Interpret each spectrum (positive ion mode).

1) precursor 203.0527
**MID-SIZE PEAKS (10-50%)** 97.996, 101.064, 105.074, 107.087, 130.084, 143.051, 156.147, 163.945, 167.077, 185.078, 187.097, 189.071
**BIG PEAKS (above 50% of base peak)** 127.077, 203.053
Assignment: Mass differences fit HCl to 167.077. Observed at 1.0 min.

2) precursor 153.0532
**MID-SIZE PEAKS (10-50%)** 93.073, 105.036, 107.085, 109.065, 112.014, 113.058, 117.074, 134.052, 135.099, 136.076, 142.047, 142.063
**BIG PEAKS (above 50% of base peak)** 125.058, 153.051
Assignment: Mass differences fit CO to 125.058. Observed at 1.4 min.

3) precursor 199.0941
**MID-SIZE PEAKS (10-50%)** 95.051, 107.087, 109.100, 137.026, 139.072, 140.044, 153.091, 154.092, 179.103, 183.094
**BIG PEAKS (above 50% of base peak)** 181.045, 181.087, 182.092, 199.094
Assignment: Best ion formula, uncertain: C8H16NaO4+. Another ion of the same compound would help confirm this. Observed at 1.5 min.

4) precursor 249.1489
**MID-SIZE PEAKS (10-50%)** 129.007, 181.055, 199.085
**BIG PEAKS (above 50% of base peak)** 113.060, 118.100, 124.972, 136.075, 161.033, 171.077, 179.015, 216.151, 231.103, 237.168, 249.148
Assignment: Best ion formula, uncertain: C15H21O3+. Some main peaks are unassigned, so the spectrum may be mixed. Observed at 1.5 min.

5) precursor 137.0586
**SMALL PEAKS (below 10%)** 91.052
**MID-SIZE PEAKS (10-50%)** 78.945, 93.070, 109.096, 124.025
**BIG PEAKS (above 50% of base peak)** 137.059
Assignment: Mass differences fit CO2 to 93.070, CH2O2 to 91.052. By mass alone: 93.070 C7H9+. Observed at 1.8 min.

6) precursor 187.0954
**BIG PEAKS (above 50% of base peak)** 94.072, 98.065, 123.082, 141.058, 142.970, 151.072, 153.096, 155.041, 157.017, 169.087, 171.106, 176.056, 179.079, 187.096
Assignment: Best ion formula, uncertain: C9H15O4+. A better scan would help confirm this. Some main peaks are unassigned, so the spectrum may be mixed. Observed at 2.0 min.

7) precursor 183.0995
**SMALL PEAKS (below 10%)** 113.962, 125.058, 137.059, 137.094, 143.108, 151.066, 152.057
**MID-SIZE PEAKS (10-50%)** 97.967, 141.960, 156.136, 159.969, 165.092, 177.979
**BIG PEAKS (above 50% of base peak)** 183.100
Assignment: Mass differences fit CH5N to 152.057, CH2O2 to 137.094. Observed at 2.1 min.

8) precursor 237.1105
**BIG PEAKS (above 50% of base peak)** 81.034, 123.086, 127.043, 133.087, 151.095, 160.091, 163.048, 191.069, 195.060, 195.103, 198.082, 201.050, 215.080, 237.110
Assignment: Mass differences fit C2H6O to 191.069. By mass alone: 81.034 C5H5O+. Observed at 2.2 min.

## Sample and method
Sample origin: Homo sapiens
Acquired on: maXis
Material: house floor surface swab
Title: Amazon urbanization skin and environmental samples
Accession: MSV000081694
